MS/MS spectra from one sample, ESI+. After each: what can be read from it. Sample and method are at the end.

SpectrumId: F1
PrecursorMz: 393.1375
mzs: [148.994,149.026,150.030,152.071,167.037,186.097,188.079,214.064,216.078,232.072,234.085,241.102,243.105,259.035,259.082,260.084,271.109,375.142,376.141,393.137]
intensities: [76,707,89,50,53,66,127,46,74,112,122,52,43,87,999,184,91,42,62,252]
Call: Ion formula probably C17H21N4O7+. Class: Pteridines and derivatives. RT = 3.0 min.
Fragment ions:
- m/z 393.137 C17H21N4O7+ precursor
- m/z 271.109 C15H15N2O3+
- m/z 259.035 C12H7N2O5+
- m/z 234.085 C11H12N3O3+
- m/z 232.072 C11H10N3O3+
- m/z 152.071 C8H10NO2+
Candidates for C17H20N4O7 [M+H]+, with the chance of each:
- Riboflavol, Cc1cc2nc3c(=O)n(O)c(=O)nc-3n(CC(O)C(O)C(O)CO)c2cc1C (24%)
- Cc1cc2nc3c(=O)[nH]c(=O)nc-3n(CC(O)C(O)C(O)CO)c2cc1CO (16%)
- COc1cc2c(cc1C)nc1c(=O)[nH]c(=O)nc-1n2CC(O)C(O)C(O)CO (7%)
- other (53%)

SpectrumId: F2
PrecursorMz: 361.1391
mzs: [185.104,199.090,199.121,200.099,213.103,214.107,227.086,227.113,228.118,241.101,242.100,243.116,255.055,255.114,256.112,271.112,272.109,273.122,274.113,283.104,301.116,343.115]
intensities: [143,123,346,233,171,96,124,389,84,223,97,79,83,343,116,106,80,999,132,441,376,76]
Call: Likely formula C18H20N2O6 ([M+H]+, ion C18H21N2O6+). RT = 3.1 min.
Fragment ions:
- m/z 301.116 C16H17N2O4+
- m/z 273.122 C15H17N2O3+
- m/z 272.109 C12H18NO6+
- m/z 255.114 C15H15N2O2+
- m/z 242.100 C11H16NO5+
- m/z 214.107 C10H16NO4+
- m/z 213.103 C13H13N2O+
- m/z 199.121 C13H15N2+

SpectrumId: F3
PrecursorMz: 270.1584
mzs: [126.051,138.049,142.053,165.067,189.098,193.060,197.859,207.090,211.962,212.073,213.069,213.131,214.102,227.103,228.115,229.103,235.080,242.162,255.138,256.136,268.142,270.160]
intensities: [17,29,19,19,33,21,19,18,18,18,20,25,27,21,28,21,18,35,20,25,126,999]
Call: Candidate ion formulas, none certain: C16H20N3O+ (score 0.42, explains 40%). Mass differences fit CO to 242.162. RT = 3.2 min

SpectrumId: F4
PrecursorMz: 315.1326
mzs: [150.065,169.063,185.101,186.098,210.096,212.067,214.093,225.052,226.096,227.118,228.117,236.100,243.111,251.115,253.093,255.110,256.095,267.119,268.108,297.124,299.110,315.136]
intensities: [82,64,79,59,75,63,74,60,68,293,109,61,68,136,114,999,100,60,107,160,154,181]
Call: Ion formula probably C17H19N2O4+. RT = 3.2 min.
Fragment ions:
- m/z 315.136 C17H19N2O4+ precursor
- m/z 297.124 C17H17N2O3+
- m/z 256.095 C15H14NO3+
- m/z 255.110 C15H15N2O2+
- m/z 243.111 C14H15N2O2+
- m/z 227.118 C14H15N2O+
- m/z 225.052 C14H9O3+
- m/z 169.063 C12H9O+
Candidates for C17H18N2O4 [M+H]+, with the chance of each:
- DMCM, CCc1c(C(=O)OC)ncc2[nH]c3cc(OC)c(OC)cc3c12 (28%)
- other (72%)

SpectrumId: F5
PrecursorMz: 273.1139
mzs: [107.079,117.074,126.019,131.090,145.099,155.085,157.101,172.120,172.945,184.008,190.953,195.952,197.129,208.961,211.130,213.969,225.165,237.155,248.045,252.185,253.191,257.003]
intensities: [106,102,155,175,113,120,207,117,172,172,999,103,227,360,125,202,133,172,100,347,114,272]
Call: Ion formula probably C16H17O4+. This scan alone may not settle the call. Some main peaks are unassigned, so the spectrum may be mixed. RT = 3.5 min

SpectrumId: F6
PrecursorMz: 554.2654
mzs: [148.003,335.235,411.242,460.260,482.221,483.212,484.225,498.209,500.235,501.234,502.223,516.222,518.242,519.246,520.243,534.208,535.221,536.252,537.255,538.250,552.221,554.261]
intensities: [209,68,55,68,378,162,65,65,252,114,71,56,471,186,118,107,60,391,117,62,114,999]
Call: Candidate ion formulas, none certain: C33H36N3O5+ (score 0.10, explains 83%). Mass differences fit H2O to 536.252, 2 H2O to 518.242, 3 H2O to 500.235. RT = 3.5 min

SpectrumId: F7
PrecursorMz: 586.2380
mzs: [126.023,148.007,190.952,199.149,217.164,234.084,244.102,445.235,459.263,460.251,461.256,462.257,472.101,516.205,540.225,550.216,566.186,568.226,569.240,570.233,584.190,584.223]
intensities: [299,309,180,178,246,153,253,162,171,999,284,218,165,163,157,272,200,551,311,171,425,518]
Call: Mass differences fit H2O to 568.226, 2 H2O to 550.216. RT = 3.6 min

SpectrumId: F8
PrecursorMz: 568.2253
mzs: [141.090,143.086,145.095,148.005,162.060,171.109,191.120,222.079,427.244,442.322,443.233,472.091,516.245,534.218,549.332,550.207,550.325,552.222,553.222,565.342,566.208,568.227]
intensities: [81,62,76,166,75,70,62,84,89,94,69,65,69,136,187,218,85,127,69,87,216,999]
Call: Low-mass fragments fit 145.095 C6H13N2O2+. RT = 3.7 min

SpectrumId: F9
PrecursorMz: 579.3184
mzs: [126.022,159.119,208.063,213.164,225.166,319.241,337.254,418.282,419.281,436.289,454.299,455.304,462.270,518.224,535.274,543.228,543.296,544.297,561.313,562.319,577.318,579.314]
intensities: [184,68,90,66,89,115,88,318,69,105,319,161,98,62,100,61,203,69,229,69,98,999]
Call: Mass differences fit H2O to 561.313, 2 H2O to 543.296. RT = 3.7 min

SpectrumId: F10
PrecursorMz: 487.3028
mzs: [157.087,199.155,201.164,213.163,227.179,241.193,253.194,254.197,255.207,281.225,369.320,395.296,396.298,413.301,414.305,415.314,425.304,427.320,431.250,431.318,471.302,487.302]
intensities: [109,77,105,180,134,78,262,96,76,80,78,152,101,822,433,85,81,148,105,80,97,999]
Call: Ion formula probably C26H45O6S+. What was isolated is the M+2 isotope of that ion. RT = 5.0 min

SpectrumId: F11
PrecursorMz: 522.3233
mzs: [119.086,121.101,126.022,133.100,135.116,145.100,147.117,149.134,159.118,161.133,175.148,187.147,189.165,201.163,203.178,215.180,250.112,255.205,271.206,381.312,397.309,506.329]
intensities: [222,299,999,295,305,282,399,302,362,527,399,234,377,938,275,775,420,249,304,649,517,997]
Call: Ion formula probably C29H48NO5S+. RT = 5.1 min.
Fragment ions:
- m/z 381.312 C27H41O+
- m/z 250.112 C10H20NO4S+
- m/z 215.180 C16H23+
- m/z 203.178 C15H23+
- m/z 201.163 C15H21+
- m/z 187.147 C14H19+
- m/z 175.148 C13H19+
- m/z 161.133 C12H17+
- m/z 159.118 C12H15+
- m/z 149.134 C11H17+
- m/z 147.117 C11H15+
- m/z 145.100 C11H13+
- m/z 135.116 C10H15+
- m/z 133.100 C10H13+
- m/z 126.022 C2H8NO3S+
- m/z 121.101 C9H13+
- m/z 119.086 C9H11+

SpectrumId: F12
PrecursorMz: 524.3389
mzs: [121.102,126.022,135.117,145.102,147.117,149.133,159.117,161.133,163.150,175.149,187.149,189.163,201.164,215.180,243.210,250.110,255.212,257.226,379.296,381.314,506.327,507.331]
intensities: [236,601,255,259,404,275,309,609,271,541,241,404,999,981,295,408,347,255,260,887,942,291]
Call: [M+H-H2O]+ of C29H51NO6S; a weak lead is 3alpha,7alpha-dihydroxy-5beta-cholestan-26-oyl taurine, CC(CCCC(C)C1CCC2C3C(O)CC4CC(O)CCC4(C)C3CCC12C)C(=O)NCCS(=O)(=O)O or something close to it. Class: Steroids and steroid derivatives. RT = 5.1 min.
Fragment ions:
- m/z 506.327 C29H48NO4S+
- m/z 379.296 C27H39O+
- m/z 257.226 C19H29+
- m/z 250.110 C10H20NO4S+
- m/z 243.210 C18H27+
- m/z 215.180 C16H23+
- m/z 201.164 C15H21+
- m/z 189.163 C14H21+
- m/z 187.149 C14H19+
- m/z 175.149 C13H19+
- m/z 161.133 C12H17+
- m/z 159.117 C12H15+
- m/z 149.133 C11H17+
- m/z 147.117 C11H15+
- m/z 145.102 C11H13+
- m/z 135.117 C10H15+
- m/z 126.022 C2H8NO3S+
- m/z 121.102 C9H13+
Candidates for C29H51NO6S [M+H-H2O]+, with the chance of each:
- 3alpha,7alpha-dihydroxy-5beta-cholestan-26-oyl taurine, CC(CCCC(C)C1CCC2C3C(O)CC4CC(O)CCC4(C)C3CCC12C)C(=O)NCCS(=O)(=O)O (41%)
- other (59%)

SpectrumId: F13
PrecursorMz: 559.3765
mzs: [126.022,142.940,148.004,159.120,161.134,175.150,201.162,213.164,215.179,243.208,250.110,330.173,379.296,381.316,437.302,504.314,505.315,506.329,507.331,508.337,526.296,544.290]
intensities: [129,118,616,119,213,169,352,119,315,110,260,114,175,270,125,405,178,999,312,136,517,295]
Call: Likely formula C29H51NO6S ([M+NH4]+, ion C29H55N2O6S+). Class: Steroids and steroid derivatives. RT = 5.3 min.
Fragment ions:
- m/z 506.329 C29H48NO4S+
- m/z 330.173 C16H28NO4S+
- m/z 215.179 C16H23+
- m/z 213.164 C16H21+
- m/z 201.162 C15H21+
- m/z 161.134 C12H17+
- m/z 159.120 C9H19S+
- m/z 126.022 C2H8NO3S+
Candidates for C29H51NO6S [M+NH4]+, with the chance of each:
- 3alpha,7alpha-dihydroxy-5beta-cholestan-26-oyl taurine, CC(CCCC(C)C1CCC2C3C(O)CC4CC(O)CCC4(C)C3CCC12C)C(=O)NCCS(=O)(=O)O (45%)
- other (55%)

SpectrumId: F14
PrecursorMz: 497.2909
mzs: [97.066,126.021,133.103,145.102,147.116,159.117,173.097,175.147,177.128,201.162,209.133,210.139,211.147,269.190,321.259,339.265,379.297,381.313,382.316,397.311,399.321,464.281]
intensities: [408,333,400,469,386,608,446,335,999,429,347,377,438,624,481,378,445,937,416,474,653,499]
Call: Ion formula probably C27H45O6S+. Class: Steroids and steroid derivatives. RT = 5.4 min.
Fragment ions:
- m/z 399.321 C27H43O2+
- m/z 339.265 C24H35O+
- m/z 321.259 C21H37S+
- m/z 269.190 C19H25O+
- m/z 211.147 C16H19+
- m/z 209.133 C16H17+
- m/z 201.162 C15H21+
- m/z 177.128 C12H17O+
- m/z 175.147 C13H19+
- m/z 173.097 C12H13O+
- m/z 159.117 C12H15+
- m/z 147.116 C11H15+
- m/z 145.102 C11H13+
- m/z 133.103 C7H17S+
- m/z 97.066 C6H9O+
Candidates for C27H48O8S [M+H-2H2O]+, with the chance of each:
- CC(CCCC(C)(O)COS(=O)(=O)O)C1CCC2C3C(O)CC4CC(O)CCC4(C)C3CC(O)C12C (24%)
- other (76%)

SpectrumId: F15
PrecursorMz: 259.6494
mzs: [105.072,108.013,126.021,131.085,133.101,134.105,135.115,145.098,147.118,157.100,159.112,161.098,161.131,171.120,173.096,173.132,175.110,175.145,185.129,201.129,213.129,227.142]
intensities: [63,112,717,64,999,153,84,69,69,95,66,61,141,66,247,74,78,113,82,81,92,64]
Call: Not annotated. RT = 5.7 min

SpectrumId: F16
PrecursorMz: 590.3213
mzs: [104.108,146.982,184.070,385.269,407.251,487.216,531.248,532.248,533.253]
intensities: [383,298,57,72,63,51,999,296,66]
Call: A weak lead: LPC 22:6, C30H50NO7P, [M+Na]+. RT = 5.8 min.
Fragment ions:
- m/z 532.248 C26H40NNaO7P+
- m/z 531.248 C27H41NaO7P+
- m/z 487.216 C25H37NaO6P+
- m/z 146.982 C2H5NaO4P+
- m/z 104.108 C5H14NO+

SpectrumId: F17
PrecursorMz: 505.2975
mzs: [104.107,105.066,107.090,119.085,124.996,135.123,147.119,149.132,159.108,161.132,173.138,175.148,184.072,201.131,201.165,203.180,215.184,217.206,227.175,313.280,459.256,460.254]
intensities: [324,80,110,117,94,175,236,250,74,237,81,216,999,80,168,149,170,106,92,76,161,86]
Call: Mass differences fit C2H6O to 459.256. Low-mass fragments fit 104.107 C5H14NO+. Often a marker: 104.107 (choline); isomers are possible. RT = 5.9 min

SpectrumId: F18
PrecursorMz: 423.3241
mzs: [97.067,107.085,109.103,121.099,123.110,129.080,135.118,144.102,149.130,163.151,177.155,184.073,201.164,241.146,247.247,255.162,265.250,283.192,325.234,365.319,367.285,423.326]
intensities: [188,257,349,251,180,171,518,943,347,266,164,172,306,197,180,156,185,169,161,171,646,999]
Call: Ion formula probably C29H43O2+. This scan alone may not settle the call. Some main peaks are unassigned, so the spectrum may be mixed. RT = 6.1 min

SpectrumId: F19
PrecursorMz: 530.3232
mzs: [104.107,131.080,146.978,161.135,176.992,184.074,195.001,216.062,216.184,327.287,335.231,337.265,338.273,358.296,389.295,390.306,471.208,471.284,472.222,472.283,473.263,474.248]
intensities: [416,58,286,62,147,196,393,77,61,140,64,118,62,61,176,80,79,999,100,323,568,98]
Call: A weak lead: LPE 22:4, C27H48NO7P, [M+H]+. This scan alone may not settle the call. RT = 6.1 min.
Fragment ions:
- m/z 473.263 C24H42O7P+
- m/z 472.283 C24H43NO6P+
- m/z 471.284 C25H44O6P+
- m/z 358.296 C20H40NO4+
- m/z 327.287 C20H39O3+
- m/z 216.062 C5H15NO6P+
- m/z 104.107 C5H14NO+

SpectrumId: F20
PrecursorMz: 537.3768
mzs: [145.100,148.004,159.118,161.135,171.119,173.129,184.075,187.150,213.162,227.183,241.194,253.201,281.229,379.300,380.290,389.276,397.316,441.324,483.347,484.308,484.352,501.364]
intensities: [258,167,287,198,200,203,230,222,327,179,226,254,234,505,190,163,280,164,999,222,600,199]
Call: Mass differences fit 3 H2O to 483.347. RT = 6.2 min

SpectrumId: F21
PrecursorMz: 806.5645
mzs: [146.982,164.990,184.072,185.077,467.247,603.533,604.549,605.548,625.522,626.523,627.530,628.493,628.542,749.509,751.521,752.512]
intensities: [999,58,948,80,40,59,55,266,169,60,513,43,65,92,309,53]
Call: Ion formula probably C46H81NO8P+. RT = 7.8 min.
Fragment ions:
- m/z 751.521 C43H76O8P+
- m/z 749.509 C43H74O8P+
- m/z 603.533 C39H71O4+
- m/z 184.072 C5H15NO4P+

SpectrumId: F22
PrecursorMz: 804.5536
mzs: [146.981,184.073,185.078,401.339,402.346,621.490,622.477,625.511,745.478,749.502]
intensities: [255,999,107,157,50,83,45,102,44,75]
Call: Likely formula C46H78NO8P ([M+H]+, ion C46H79NO8P+). Class: Glycerophospholipids. This scan alone may not settle the call. RT = 8.0 min.
Fragment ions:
- m/z 749.502 C43H74O8P+
- m/z 745.478 C43H70O8P+
- m/z 401.339 C27H45O2+
- m/z 184.073 C5H15NO4P+

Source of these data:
Source given for the study: animalia
Mass spectrometer: maXis
Preparation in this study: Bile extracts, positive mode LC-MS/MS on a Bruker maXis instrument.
Method: positive mode LC-MS/MS, maXis
Material: bile
Title: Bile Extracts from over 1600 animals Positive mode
